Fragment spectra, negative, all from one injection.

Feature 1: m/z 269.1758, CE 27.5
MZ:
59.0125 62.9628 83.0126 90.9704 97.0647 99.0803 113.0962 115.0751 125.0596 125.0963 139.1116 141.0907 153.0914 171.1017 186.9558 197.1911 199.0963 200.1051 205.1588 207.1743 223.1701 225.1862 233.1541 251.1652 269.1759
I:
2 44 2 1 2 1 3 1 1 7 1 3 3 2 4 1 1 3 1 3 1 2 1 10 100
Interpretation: Ion C15H25O4-, likely [M-H]- of C15H26O4; structure open.

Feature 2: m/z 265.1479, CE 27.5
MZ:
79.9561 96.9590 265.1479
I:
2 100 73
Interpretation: Ion C12H25O4S-, likely [M-H]- of C12H26O4S; structure open.

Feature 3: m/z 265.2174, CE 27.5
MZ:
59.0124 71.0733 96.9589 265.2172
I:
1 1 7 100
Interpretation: Ion formula probably C17H29O2-.

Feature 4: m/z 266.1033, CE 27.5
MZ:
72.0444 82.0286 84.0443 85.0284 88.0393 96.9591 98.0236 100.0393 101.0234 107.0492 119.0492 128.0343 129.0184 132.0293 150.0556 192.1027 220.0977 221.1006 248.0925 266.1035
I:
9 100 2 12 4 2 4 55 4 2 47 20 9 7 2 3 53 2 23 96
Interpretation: Neutral losses: H2O to 248.0925, CH2O2 to 220.0977.

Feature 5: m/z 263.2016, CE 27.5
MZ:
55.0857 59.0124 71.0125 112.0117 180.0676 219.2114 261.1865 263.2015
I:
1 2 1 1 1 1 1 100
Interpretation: Composition C17H27O2-; not identified further.

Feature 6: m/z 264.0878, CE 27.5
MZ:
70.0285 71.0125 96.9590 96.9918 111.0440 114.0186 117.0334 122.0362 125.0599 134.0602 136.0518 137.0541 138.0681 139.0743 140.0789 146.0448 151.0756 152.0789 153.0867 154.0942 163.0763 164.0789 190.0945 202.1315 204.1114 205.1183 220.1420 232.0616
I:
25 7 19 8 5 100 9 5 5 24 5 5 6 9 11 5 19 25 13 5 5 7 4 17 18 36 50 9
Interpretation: Ion C13H14NO5-, likely [M-H]- of C13H15NO5; structure open. Much of the strong signal is not assigned to this ion.

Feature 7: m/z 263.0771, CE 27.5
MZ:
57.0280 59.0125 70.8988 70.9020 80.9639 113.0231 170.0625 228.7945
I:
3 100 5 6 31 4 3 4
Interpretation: Ion C10H15O8-, likely [M-H]- of C10H16O8; structure open.

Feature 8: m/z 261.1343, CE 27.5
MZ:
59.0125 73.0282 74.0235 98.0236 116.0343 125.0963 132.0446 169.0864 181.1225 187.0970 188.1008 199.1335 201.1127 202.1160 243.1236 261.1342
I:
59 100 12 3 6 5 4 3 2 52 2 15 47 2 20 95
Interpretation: Neutral losses: H2O to 243.1236, C2H4O2 to 201.1127.

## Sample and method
Species named by the depositors: Artocarpus heterophyllus
Acquired on: Q Exactive
Study: Reference metabolome of Artocarpus heterophyllus, several tissues, redundant spectra removed
